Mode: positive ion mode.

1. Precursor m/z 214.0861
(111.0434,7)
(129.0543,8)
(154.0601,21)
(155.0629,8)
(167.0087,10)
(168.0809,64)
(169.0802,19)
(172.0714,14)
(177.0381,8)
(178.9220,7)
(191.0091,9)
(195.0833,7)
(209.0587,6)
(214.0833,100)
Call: Neutral losses: CH2O2 to 168.0809. Low-mass fragments fit 168.0809 C12H10N+. No formula scored well. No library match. Eluted at 106 s.

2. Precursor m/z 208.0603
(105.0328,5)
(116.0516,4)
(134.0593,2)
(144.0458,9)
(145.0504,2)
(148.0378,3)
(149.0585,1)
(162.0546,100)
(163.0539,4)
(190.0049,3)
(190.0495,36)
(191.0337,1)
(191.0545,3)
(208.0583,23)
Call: Likely formula C10H9NO4 ([M+H]+, ion C10H10NO4+). This scan alone may not settle the call. Estimated probability 0.92. Eluted at 93 s.
Peak assignments: 208.0583 C10H10NO4+ precursor | 190.0495 C10H8NO3+ (loss of H2O) | 162.0546 C9H8NO2+ (loss of CH2O2) | 105.0328 C7H5O+

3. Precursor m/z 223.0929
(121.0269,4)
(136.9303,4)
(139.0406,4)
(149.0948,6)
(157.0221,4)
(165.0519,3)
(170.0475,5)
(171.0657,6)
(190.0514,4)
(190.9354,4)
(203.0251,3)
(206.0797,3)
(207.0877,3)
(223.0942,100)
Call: Ion formula probably C10H16NaO4+. This scan alone may not settle the call. Eluted at 96 s.

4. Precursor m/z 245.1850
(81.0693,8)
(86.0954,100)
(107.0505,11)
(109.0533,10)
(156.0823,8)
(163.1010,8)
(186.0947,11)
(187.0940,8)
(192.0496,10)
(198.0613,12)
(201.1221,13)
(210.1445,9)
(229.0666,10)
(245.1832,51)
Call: Low-mass fragments fit 81.0693 C6H9+. No formula scored well. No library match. Eluted at 121 s.

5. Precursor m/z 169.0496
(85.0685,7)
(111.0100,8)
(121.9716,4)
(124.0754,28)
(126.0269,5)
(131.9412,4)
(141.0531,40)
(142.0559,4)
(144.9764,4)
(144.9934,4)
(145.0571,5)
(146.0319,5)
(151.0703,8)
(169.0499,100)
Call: Ion formula C8H9O4+; adduct and structure open. This scan alone may not settle the call. Eluted at 98 s.

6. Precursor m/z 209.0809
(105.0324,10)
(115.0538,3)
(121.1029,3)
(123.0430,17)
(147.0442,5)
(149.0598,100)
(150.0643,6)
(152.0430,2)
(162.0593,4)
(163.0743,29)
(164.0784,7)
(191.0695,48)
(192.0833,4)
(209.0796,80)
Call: Likely formula C11H12O4 ([M+H]+, ion C11H13O4+). This scan alone may not settle the call. Estimated probability 0.76. Eluted at 113 s.
Peak assignments: 209.0796 C11H13O4+ precursor | 191.0695 C11H11O3+ (loss of H2O) | 163.0743 C10H11O2+ (loss of CH2O2) | 149.0598 C9H9O2+ (loss of C2H4O2) | 147.0442 C9H7O2+ (loss of C2H6O2) | 123.0430 C7H7O2+ (loss of C4H6O2) | 105.0324 C7H5O+

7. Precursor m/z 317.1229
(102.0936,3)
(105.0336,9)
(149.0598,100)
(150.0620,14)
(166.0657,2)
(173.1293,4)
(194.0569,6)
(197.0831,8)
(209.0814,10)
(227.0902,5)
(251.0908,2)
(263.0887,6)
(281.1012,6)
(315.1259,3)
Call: Likely formula C14H20O8 ([M+H]+, ion C14H21O8+). Estimated probability 0.82. Eluted at 121 s.
Peak assignments: 281.1012 C14H17O6+ (loss of 2 H2O) | 227.0902 C11H15O5+ (loss of C3H6O3) | 209.0814 C11H13O4+ | 149.0598 C9H9O2+ | 105.0336 C7H5O+

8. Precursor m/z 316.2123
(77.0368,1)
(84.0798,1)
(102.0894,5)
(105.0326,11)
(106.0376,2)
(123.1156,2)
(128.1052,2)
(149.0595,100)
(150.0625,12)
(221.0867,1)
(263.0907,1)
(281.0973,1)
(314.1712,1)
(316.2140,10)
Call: Ion formula probably C16H30NO5+. This scan alone may not settle the call. Estimated probability 0.68. Eluted at 113 s.
Peak assignments: 316.2140 C16H30NO5+ precursor | 149.0595 C9H9O2+ | 105.0326 C7H5O+

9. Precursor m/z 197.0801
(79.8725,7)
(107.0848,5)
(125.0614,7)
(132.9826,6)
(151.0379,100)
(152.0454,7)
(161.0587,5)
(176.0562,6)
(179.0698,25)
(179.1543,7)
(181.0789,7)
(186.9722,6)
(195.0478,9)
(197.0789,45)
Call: Likely formula C10H12O4 ([M+H]+, ion C10H13O4+). This scan alone may not settle the call. Estimated probability 0.89. Eluted at 117 s.
Peak assignments: 197.0789 C10H13O4+ precursor | 179.0698 C10H11O3+ (loss of H2O) | 161.0587 C10H9O2+ (loss of 2 H2O) | 151.0379 C8H7O3+ (loss of C2H6O) | 107.0848 C8H11+ (loss of C2H2O4)

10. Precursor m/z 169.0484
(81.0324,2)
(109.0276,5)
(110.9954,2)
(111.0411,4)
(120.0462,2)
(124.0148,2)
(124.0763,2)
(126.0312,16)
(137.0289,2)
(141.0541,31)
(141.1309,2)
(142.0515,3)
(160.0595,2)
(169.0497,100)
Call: Neutral losses: CO to 141.0541, C2H4O2 to 109.0276. Low-mass fragments fit 141.0541 C7H9O3+. No formula scored well. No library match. Eluted at 103 s.

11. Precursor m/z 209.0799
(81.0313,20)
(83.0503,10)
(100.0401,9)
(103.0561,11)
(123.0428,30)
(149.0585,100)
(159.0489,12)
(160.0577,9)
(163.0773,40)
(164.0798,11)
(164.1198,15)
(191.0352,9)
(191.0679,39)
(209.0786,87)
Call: Neutral losses: H2O to 191.0679, C2H4O2 to 149.0585. No formula scored well. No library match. Eluted at 109 s.

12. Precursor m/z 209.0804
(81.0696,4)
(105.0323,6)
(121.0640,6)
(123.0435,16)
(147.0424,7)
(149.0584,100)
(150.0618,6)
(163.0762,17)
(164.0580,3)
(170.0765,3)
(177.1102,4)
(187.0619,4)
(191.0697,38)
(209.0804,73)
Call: Ion formula C11H13O4+; adduct and structure open. This scan alone may not settle the call. Eluted at 111 s.

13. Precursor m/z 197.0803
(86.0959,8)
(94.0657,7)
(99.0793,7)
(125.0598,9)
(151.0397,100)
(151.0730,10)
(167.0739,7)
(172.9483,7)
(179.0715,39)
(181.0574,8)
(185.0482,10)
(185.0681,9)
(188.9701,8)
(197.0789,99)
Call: Low-mass fragments fit 125.0598 C7H9O2+. No formula scored well. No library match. Eluted at 119 s.

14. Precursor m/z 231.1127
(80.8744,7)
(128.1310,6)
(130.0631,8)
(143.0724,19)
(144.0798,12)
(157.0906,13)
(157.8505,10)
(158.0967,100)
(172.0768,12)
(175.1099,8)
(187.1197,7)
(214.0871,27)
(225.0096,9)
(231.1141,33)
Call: [M+H]+ of C13H14N2O2; a weak lead is Tetrahydroharman-3-carboxylic acid, CC1NC(C(=O)O)Cc2c1[nH]c1ccccc21 or something close to it. Estimated probability 0.60. Eluted at 102 s.
Peak assignments: 231.1141 C13H15N2O2+ precursor | 158.0967 C11H12N+ (loss of C2H3NO2) | 144.0798 C10H10N+ (loss of C3H5NO2) | 143.0724 C10H9N+•
Chance of each structure for C13H14N2O2 [M+H]+: Tetrahydroharman-3-carboxylic acid, CC1NC(C(=O)O)Cc2c1[nH]c1ccccc21, p=43% | N-[2-(2-methyl-1H-indol-3-yl)ethyl]-2-oxoacetamide, Cc1[nH]c2ccccc2c1CCNC(=O)C=O, p=13% | something else, p=44%

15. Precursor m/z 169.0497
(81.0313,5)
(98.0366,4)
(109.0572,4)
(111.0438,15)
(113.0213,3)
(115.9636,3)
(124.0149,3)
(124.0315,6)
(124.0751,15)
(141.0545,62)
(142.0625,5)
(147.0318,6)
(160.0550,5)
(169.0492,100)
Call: Likely formula C8H8O4 ([M+H]+, ion C8H9O4+). Estimated probability 0.89. Eluted at 100 s.
Peak assignments: 169.0492 C8H9O4+ precursor | 141.0545 C7H9O3+ (loss of CO) | 111.0438 C6H7O2+ (loss of C2H2O2)
Chance of each structure for C8H8O4 [M+H]+: (2,5-dihydroxy-4-methylphenyl) formate, Cc1cc(O)c(OC=O)cc1O, p=13% | something else, p=87%

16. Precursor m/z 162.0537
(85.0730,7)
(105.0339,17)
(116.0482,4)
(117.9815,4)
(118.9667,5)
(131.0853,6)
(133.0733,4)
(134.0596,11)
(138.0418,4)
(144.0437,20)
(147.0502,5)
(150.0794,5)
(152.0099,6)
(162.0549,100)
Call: Neutral losses: H2O to 144.0437, CO to 134.0596, CH2O2 to 116.0482. No formula scored well. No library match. Eluted at 94 s.

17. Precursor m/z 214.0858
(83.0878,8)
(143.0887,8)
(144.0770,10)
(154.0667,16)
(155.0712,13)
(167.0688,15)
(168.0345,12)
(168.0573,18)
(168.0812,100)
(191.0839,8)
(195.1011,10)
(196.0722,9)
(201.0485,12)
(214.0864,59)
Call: Likely formula C13H11NO2 ([M+H]+, ion C13H12NO2+). Estimated probability 0.82. Eluted at 105 s.
Peak assignments: 214.0864 C13H12NO2+ precursor | 168.0812 C12H10N+ (loss of CH2O2) | 168.0573 C12H8O+•

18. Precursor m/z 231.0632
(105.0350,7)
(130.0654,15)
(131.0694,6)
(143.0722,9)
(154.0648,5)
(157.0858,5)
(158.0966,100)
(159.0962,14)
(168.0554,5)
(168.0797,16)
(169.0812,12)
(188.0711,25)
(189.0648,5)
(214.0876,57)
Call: Ion formula C11H12NaO4+; adduct and structure open. Another ion of the same compound would help confirm this. Some main peaks are unassigned, so the spectrum may be mixed. Eluted at 111 s.

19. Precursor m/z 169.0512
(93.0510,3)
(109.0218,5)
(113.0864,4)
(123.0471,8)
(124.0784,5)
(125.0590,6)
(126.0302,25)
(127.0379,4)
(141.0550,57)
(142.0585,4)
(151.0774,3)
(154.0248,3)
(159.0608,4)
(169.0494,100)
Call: Neutral losses: CO to 141.0550. Low-mass fragments fit 141.0550 C7H9O3+. No formula scored well. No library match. Eluted at 107 s.

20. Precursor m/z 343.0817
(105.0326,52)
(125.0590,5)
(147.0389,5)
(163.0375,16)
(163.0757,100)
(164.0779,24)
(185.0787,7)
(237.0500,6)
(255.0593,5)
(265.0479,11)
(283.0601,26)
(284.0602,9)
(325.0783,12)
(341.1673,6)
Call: Ion formula probably C18H15O7+. This scan alone may not settle the call. Estimated probability 0.81. Eluted at 114 s.
Peak assignments: 283.0601 C16H11O5+ (loss of C2H4O2) | 163.0757 C10H11O2+ | 125.0590 C7H9O2+ | 105.0326 C7H5O+

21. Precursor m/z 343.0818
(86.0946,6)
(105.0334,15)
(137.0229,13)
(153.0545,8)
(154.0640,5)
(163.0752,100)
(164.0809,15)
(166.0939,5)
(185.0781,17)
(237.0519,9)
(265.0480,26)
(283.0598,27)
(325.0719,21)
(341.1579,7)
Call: Ion formula probably C18H15O7+. Estimated probability 0.65. Eluted at 117 s.
Peak assignments: 283.0598 C16H11O5+ (loss of C2H4O2) | 163.0752 C10H11O2+ | 153.0545 C8H9O3+ | 137.0229 C7H5O3+ | 105.0334 C7H5O+

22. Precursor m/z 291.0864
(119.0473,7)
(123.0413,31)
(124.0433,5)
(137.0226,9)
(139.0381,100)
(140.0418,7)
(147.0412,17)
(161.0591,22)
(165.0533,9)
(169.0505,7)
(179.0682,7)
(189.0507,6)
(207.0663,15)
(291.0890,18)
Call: [M+H]+ of C15H14O6; a weak lead is epicatechin, Oc1cc(O)c2c(c1)OC(c1ccc(O)c(O)c1)C(O)C2 or something close to it. This scan alone may not settle the call. Estimated probability 0.52. Eluted at 93 s.
Peak assignments: 291.0890 C15H15O6+ precursor | 161.0591 C10H9O2+ | 139.0381 C7H7O3+ | 137.0226 C7H5O3+
Chance of each structure for C15H14O6 [M+H]+: epicatechin, Oc1cc(O)c2c(c1)OC(c1ccc(O)c(O)c1)C(O)C2, p=32% | 2-(2,3-dihydroxyphenyl)-3,4-dihydro-2H-chromene-3,5,7-triol, Oc1cc(O)c2c(c1)OC(c1cccc(O)c1O)C(O)C2, p=9% | 3`,4,4`,5,7-Pentahydroxyflavan, Oc1cc(O)c2c(c1)OC(c1ccc(O)c(O)c1)CC2O, p=5% | something else, p=54%

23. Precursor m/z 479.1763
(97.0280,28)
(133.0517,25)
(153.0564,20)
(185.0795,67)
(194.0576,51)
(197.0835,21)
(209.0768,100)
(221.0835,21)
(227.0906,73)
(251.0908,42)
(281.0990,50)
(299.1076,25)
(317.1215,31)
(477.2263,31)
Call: Ion formula C20H31O13+; adduct and structure open. This scan alone may not settle the call. Some main peaks are unassigned, so the spectrum may be mixed. Eluted at 121 s.

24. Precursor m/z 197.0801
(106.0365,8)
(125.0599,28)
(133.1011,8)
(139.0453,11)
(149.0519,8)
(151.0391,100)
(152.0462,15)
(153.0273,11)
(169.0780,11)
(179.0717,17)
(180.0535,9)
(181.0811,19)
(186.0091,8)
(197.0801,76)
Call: Likely formula C10H12O4 ([M+H]+, ion C10H13O4+). This scan alone may not settle the call. Estimated probability 0.76. Eluted at 117 s.
Peak assignments: 197.0801 C10H13O4+ precursor | 152.0462 C8H8O3+• | 151.0391 C8H7O3+ (loss of C2H6O) | 125.0599 C7H9O2+ (loss of C3H4O2)
Chance of each structure for C10H12O4 [M+H]+: 6-(1-hydroxypropan-2-yl)-1,3-benzodioxol-5-ol, CC(CO)c1cc2c(cc1O)OCO2, p=18% | beta-Hydroxypropiovanillone, COc1cc(C(=O)CCO)ccc1O, p=4% | 7-(2-hydroxypropyl)-1,3-benzodioxol-5-ol, CC(O)Cc1cc(O)cc2c1OCO2, p=3% | something else, p=75%

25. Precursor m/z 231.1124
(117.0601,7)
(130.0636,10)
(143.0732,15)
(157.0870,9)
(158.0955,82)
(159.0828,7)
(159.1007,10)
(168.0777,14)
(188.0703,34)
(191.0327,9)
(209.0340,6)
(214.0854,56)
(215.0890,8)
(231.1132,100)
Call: Tentatively Tetrahydroharman-3-carboxylic acid, CC1NC(C(=O)O)Cc2c1[nH]c1ccccc21 (C13H14N2O2, [M+H]+). Likely class: Harmala alkaloids. This scan alone may not settle the call. Estimated probability 0.70. Eluted at 103 s.
Peak assignments: 231.1132 C13H15N2O2+ precursor | 214.0854 C13H12NO2+ (loss of NH3) | 188.0703 C11H10NO2+ (loss of C2H5N) | 158.0955 C11H12N+ (loss of C2H3NO2) | 143.0732 C10H9N+•
Chance of each structure for C13H14N2O2 [M+H]+: Tetrahydroharman-3-carboxylic acid, CC1NC(C(=O)O)Cc2c1[nH]c1ccccc21, p=70% | something else, p=30%

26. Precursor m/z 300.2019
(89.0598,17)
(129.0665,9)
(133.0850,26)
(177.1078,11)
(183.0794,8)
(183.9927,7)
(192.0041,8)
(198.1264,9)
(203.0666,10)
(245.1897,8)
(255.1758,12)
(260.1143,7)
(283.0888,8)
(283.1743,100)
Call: Tentatively Hexaethylene glycol, OCCOCCOCCOCCOCCOCCO (C12H26O7, [M+NH4]+). This scan alone may not settle the call. Estimated probability 0.54. Eluted at 108 s.
Peak assignments: 283.1743 C12H27O7+ (loss of NH3) | 133.0850 C6H13O3+ | 89.0598 C4H9O2+
Chance of each structure for C12H26O7 [M+NH4]+: Hexaethylene glycol, OCCOCCOCCOCCOCCOCCO, p=54% | something else, p=46%

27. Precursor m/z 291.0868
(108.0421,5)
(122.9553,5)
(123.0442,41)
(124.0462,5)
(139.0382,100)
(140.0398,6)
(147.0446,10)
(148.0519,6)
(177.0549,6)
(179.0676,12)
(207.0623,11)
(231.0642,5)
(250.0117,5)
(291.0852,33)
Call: Likely epicatechin, Oc1cc(O)c2c(c1)OC(c1ccc(O)c(O)c1)C(O)C2 (C15H14O6, [M+H]+). Estimated probability 0.78. Eluted at 94 s.
Peak assignments: 291.0852 C15H15O6+ precursor | 231.0642 C13H11O4+ (loss of C2H4O2) | 177.0549 C10H9O3+ | 147.0446 C9H7O2+ | 139.0382 C7H7O3+ | 123.0442 C7H7O2+
Chance of each structure for C15H14O6 [M+H]+: epicatechin, Oc1cc(O)c2c(c1)OC(c1ccc(O)c(O)c1)C(O)C2, p=78% | something else, p=22%

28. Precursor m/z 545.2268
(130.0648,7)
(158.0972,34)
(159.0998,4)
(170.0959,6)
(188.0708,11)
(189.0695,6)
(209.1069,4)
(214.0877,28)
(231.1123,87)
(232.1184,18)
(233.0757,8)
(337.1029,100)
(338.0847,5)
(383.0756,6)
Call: Low-mass fragments fit 170.0959 C12H12N+, 130.0648 C9H8N+. No formula scored well. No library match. Eluted at 107 s.

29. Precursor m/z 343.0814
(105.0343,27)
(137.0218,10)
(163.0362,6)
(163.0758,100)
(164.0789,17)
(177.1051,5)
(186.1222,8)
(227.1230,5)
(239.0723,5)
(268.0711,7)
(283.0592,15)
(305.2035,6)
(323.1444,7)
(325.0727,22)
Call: Ion formula probably C18H15O7+. This scan alone may not settle the call. Estimated probability 0.81. Eluted at 118 s.
Peak assignments: 283.0592 C16H11O5+ (loss of C2H4O2) | 163.0758 C10H11O2+ | 105.0343 C7H5O+

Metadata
Source: Homo sapiens
Acquired on: maXis
Preparation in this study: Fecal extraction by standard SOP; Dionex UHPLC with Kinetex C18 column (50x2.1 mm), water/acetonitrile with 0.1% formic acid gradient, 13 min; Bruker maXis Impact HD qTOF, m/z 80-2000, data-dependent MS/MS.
Material: feces
Study: Danone fermentation study
MassIVE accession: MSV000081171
